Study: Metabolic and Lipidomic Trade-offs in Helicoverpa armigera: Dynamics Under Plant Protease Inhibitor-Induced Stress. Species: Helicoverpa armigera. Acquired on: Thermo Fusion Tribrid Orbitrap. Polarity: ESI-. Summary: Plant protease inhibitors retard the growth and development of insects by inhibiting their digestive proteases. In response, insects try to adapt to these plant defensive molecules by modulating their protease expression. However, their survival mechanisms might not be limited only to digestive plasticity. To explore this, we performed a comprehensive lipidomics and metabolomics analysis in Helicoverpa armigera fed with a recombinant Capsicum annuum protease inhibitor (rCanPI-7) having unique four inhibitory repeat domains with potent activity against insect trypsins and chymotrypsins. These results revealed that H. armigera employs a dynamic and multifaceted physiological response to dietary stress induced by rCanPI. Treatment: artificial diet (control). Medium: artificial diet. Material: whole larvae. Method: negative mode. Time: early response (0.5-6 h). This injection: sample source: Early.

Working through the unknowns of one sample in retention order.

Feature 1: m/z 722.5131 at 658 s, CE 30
277.217 = 100 [C18H29O2-]
279.233 = 23 [C18H31O2-]
444.288 = 4
462.299 = 10 [C23H45NO6P-]
722.514 = 3 [C41H73NO7P- precursor]
Call: Probably PE O-36:5, C41H74NO7P, as [M-H]-.

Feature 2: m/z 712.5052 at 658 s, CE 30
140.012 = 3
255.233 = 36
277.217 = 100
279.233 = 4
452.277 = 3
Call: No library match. Tentative formulas, best first: C39H70NO10- 0.20.

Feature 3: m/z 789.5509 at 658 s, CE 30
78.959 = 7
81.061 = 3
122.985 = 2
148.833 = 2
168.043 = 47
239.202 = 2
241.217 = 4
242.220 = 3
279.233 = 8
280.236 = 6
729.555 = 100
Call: Tentative composition C42H79NO10P-. What was isolated is the M+1 isotope of that ion.
